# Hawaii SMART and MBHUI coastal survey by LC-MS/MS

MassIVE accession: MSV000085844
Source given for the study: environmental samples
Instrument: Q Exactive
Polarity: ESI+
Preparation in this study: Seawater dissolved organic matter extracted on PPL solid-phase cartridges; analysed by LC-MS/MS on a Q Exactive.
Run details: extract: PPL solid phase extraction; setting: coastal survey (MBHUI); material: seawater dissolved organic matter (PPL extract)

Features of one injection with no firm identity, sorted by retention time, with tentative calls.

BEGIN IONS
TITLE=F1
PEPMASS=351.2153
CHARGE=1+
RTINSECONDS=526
81.071 193 C6H9+
93.070 102 C7H9+
95.086 251 C7H11+
105.070 96 C8H9+
107.086 131 C8H11+
109.101 222 C8H13+
119.086 116 C9H11+
121.101 104 C9H13+
123.117 118 C9H15+
133.101 105 C10H13+
147.117 102 C11H15+
217.195 176 C16H25+
235.205 203
351.214 999 C18H32NaO5+ precursor
END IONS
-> C18H32NaO5+; most likely C18H32O5 as [M+Na]+. No structure assigned.

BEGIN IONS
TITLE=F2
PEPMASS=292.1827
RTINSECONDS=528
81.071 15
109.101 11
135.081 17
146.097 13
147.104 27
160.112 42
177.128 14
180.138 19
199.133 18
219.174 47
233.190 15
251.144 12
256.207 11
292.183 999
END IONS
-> Losses from the precursor: HCl to 256.207. Low-mass fragments fit 146.097 C10H12N+, 109.101 C8H13+, 81.071 C6H9+. No confident formula. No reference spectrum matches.

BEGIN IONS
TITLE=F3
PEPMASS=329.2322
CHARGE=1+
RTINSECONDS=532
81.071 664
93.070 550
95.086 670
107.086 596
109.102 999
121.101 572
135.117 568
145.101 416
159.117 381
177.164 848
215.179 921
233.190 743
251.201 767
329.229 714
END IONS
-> Low-mass fragments fit 135.117 C10H15+, 121.101 C9H13+, 109.102 C8H13+, 107.086 C8H11+, 95.086 C7H11+, 93.070 C7H9+, 81.071 C6H9+. No confident formula. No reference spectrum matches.

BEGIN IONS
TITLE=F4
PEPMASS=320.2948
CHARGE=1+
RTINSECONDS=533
83.086 45 C6H11+
91.055 347 C7H7+
95.086 44 C7H11+
97.102 76 C7H13+
105.070 31 C8H9+
136.112 265 C9H14N+
140.107 26 C8H14NO+
141.091 99
183.174 100 C12H23O+
212.237 61 C14H30N+
228.232 39 C14H30NO+ loss of C7H8
285.185 34
303.159 30
320.295 999 C21H38NO+ precursor
END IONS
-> C21H38NO+; most likely C21H38NO as [M]+. No structure assigned. Likely class: Benzene and substituted derivatives.

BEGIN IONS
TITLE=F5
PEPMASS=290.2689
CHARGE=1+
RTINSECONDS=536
88.076 101 C4H10NO+
118.086 31 C5H12NO2+
122.081 63 C4H12NO3+
242.248 517 C15H32NO+ loss of CH4O2
272.261 24
290.268 999 C16H36NO3+ precursor
END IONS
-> C16H36NO3+; most likely C16H35NO3 as [M+H]+. No structure assigned. Likely class: Organonitrogen compounds.
Ranked candidates for C16H35NO3 [M+H]+: N,N-bis(2-hydroxyethyl)dodecan-1-amine oxide, CCCCCCCCCCCC[N+]([O-])(CCO)CCO: 0.46; none of these: 0.54

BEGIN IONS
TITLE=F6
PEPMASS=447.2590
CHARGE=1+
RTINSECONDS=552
81.071 936 C6H9+
83.086 259 C6H11+
95.086 999 C7H11+
97.102 250 C7H13+
109.102 753 C8H13+
111.117 151 C8H15+
123.117 348 C9H15+
137.133 252 C10H17+
151.148 188 C11H19+
207.211 360 C15H27+
217.195 446 C16H25+
225.221 544 C15H29O+
235.206 417 C16H27O+
253.216 211 C16H29O2+
END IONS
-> Ion formula probably C22H39O9+.

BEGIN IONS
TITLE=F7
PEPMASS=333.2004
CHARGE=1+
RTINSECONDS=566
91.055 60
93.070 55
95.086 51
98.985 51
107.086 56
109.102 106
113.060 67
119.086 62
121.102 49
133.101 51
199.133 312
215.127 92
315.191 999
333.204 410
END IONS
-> Losses from the precursor: H2O to 315.191. Low-mass fragments fit 119.086 C9H11+, 113.060 C6H9O2+, 109.102 C8H13+, 107.086 C8H11+, 95.086 C7H11+, 93.070 C7H9+, 91.055 C7H7+. No confident formula. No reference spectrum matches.

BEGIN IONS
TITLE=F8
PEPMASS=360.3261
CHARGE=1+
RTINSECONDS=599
85.102 56 C6H13+
91.055 62 C7H7+
101.060 43
114.128 722 C7H16N+
129.073 83
135.081 68 C9H11O+
149.096 50 C10H13O+
163.112 214 C11H15O+
164.107 67 C10H14NO+
177.128 190 C12H17O+
182.154 49 C11H20NO+
191.143 67 C13H19O+
247.206 421 C17H27O+
360.326 999 C24H42NO+ precursor
END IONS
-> C24H42NO+; most likely C24H41NO as [M+H]+. No structure assigned.

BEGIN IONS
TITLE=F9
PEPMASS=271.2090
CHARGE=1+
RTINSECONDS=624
77.006 53 C2H5OS+
81.071 116 C6H9+
83.086 75 C6H11+
95.086 167 C7H11+
97.102 69 C7H13+
109.102 131 C8H13+
111.117 52 C8H15+
123.117 73 C9H15+
125.133 24 C9H17+
133.068 28 C6H13OS+
137.133 52 C10H17+
147.084 26 C7H15OS+
221.227 27 C16H29+ loss of H2OS
271.209 999 C16H31OS+ precursor
END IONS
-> C16H31OS+; most likely C16H30OS as [M+H]+. No structure assigned.

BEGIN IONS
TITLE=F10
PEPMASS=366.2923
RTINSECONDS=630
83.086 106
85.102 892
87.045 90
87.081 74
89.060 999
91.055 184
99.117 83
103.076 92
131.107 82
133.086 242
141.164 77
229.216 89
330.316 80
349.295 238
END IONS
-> Ion formula probably C23H41ClN+. A better scan would help confirm this.

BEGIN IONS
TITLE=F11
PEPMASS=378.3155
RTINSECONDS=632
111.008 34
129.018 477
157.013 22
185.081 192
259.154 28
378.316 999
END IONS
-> Low-mass fragments fit 129.018 C5H5O4+, 111.008 C5H3O3+. No confident formula. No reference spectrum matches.

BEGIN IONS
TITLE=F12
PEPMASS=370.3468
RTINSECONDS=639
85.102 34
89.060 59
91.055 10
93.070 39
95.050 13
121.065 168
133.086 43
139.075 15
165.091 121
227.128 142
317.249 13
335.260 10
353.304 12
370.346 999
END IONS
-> Low-mass fragments fit 133.086 C6H13O3+, 121.065 C8H9O+, 95.050 C6H7O+, 93.070 C7H9+, 91.055 C7H7+, 89.060 C4H9O2+, 85.102 C6H13+. No confident formula. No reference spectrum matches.

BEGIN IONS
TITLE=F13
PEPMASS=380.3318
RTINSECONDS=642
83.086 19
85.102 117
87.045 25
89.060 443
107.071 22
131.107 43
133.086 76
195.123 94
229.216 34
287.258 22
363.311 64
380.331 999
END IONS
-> Low-mass fragments fit 133.086 C6H13O3+, 131.107 C7H15O2+, 107.071 C4H11O3+, 89.060 C4H9O2+, 87.045 C4H7O2+, 85.102 C6H13+. No confident formula. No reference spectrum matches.

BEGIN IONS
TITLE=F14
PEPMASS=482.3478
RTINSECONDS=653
81.071 87 C6H9+
85.102 302 C6H13+
89.060 999
95.086 111 C7H11+
119.086 97 C9H11+
133.086 540
133.101 114 C10H13+
140.107 120
149.096 95 C10H13O+
158.118 108 C8H16NO2+
177.112 114
275.201 522 C18H27O2+
283.175 153
465.380 98
END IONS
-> C27H48NO6+; most likely C27H44O6 as [M+NH4]+. No structure assigned.

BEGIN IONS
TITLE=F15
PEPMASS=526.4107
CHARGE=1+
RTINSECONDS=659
89.060 197
95.050 999 C6H7O+
109.102 85 C8H13+
113.060 749 C6H9O2+
119.086 73 C9H11+
121.101 210 C9H13+
133.086 104
145.101 77 C11H13+
159.117 55 C12H15+
161.133 61 C12H17+
185.133 95 C14H17+
203.143 146 C14H19O+
221.154 360 C14H21O2+
239.165 70 C14H23O3+
END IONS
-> C30H56NO6+; most likely C30H52O6 as [M+NH4]+. No structure assigned.

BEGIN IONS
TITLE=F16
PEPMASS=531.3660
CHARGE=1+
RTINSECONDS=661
81.070 24 C6H9+
93.071 21 C7H9+
95.086 43 C7H11+
105.001 101
107.086 33 C8H11+
109.102 27 C8H13+
121.102 21 C9H13+
131.086 19 C10H11+
145.101 19 C11H13+
147.117 23 C11H15+
149.096 17 C10H13O+
159.117 17 C12H15+
261.146 193 C14H22NaO3+
531.366 999 C30H52NaO6+ precursor
END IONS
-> C30H52NaO6+; most likely C30H52O6 as [M+Na]+. No structure assigned. Another ion of the same compound would help confirm this.

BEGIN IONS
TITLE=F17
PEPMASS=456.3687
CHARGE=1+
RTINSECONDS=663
81.070 156 C6H9+
85.102 99 C6H13+
93.070 351 C7H9+
95.086 147 C7H11+
105.070 68 C8H9+
107.086 171 C8H11+
109.102 154 C8H13+
123.117 166 C9H15+
133.101 484 C10H13+
151.112 323 C10H15O+
154.123 112 C9H16NO+
169.122 103 C10H17O2+
210.185 80 C13H24NO+
229.180 999 C13H25O3+
END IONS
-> Ion formula probably C26H50NO5+.

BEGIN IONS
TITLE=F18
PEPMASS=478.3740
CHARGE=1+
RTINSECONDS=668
81.070 197 C6H9+
93.070 424 C7H9+
95.086 232 C7H11+
107.086 153 C8H11+
109.102 262 C8H13+
119.086 188 C9H11+
133.101 506 C10H13+
151.112 245 C10H15O+
154.123 149 C9H16NO+
196.170 134 C12H22NO+
199.133 999 C11H19O3+
229.143 146 C12H21O4+
273.170 177
275.201 304
END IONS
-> C25H52NO7+; most likely C25H48O7 as [M+NH4]+. No structure assigned. A better scan would help confirm this.

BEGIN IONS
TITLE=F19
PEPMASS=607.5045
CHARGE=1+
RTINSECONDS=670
109.102 133 C8H13+
154.123 999 C9H16NO+
172.133 977 C9H18NO2+
308.222 57 C18H30NO3+
326.230 42
418.367 41
END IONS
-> Ion formula probably C36H67N2O5+.

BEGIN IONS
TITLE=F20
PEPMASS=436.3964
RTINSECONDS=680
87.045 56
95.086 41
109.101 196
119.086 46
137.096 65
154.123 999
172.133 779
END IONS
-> Low-mass fragments fit 137.096 C9H13O+, 109.101 C8H13+, 87.045 C4H7O2+. No confident formula. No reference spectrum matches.

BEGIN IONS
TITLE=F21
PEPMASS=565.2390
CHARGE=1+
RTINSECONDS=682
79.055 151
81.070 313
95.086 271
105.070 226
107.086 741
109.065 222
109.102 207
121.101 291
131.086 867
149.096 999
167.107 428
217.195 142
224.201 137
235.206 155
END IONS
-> Low-mass fragments fit 149.096 C10H13O+, 131.086 C10H11+, 121.101 C9H13+, 109.102 C8H13+, 109.065 C7H9O+, 107.086 C8H11+, 105.070 C8H9+, 95.086 C7H11+, 81.070 C6H9+, 79.055 C6H7+. No confident formula. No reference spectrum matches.

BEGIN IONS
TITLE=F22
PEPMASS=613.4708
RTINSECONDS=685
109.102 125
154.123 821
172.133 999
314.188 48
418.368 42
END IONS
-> Low-mass fragments fit 172.133 C9H18NO2+, 154.123 C9H16NO+, 109.102 C8H13+. No confident formula. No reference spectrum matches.

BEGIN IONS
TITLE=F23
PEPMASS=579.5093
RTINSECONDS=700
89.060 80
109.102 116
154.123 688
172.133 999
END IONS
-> Candidate ion formulas, none certain: C35H67N2O4+ (score 0.72, explains 77%). If C35H67N2O4+: fragment formulas: 172.133 C9H18NO2+, 154.123 C9H16NO+, 109.102 C8H13+. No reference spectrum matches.

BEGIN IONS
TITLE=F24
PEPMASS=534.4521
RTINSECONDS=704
95.086 242 C7H11+
105.070 180 C8H9+
119.086 279 C9H11+
121.101 182 C9H13+
133.101 287 C10H13+
143.086 236 C11H11+
147.117 290 C11H15+
157.101 348 C12H13+
159.117 999 C12H15+
173.133 630 C13H17+
187.148 255 C14H19+
199.148 497 C15H19+
217.159 481 C15H21O+
235.169 522 C15H23O2+
END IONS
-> C33H60NO4+; most likely C33H56O4 as [M+NH4]+. No structure assigned.

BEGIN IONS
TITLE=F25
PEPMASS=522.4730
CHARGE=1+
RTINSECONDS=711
89.060 517
107.071 47 C4H11O3+
133.086 329
151.097 62 C6H15O4+
177.112 68
195.123 999 C8H19O5+
311.294 298
END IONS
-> Ion formula probably C29H64NO6+.

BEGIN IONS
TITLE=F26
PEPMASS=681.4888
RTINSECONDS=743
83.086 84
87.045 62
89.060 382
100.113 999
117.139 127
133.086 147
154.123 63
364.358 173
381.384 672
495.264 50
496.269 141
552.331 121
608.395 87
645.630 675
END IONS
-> Low-mass fragments fit 154.123 C9H16NO+, 117.139 C6H17N2+, 100.113 C6H14N+, 89.060 C4H9O2+, 87.045 C4H7O2+, 83.086 C6H11+. No confident formula. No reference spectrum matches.

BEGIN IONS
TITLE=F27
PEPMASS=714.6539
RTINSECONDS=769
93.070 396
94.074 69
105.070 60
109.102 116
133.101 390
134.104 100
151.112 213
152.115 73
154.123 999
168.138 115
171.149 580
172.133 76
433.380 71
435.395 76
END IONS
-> Low-mass fragments fit 154.123 C9H16NO+, 151.112 C10H15O+, 133.101 C10H13+, 109.102 C8H13+, 105.070 C8H9+, 93.070 C7H9+. No confident formula. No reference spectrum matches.

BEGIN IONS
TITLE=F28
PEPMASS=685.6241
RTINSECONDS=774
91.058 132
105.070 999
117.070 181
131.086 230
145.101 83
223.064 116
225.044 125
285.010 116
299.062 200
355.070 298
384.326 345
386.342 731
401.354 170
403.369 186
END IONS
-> C44H81N2O3+; most likely C44H80N2O3 as [M+H]+. No structure assigned.

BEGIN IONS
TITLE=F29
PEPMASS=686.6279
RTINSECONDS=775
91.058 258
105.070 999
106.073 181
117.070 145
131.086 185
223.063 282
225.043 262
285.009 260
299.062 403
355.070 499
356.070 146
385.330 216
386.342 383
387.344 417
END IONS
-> Low-mass fragments fit 131.086 C10H11+, 117.070 C9H9+, 105.070 C8H9+. No confident formula. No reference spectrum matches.

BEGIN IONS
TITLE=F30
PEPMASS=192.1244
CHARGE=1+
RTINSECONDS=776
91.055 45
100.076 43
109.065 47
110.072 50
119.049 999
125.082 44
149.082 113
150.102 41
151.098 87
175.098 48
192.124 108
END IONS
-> Ion formula probably C9H14N5+. Some main peaks are unassigned, so the spectrum may be mixed.
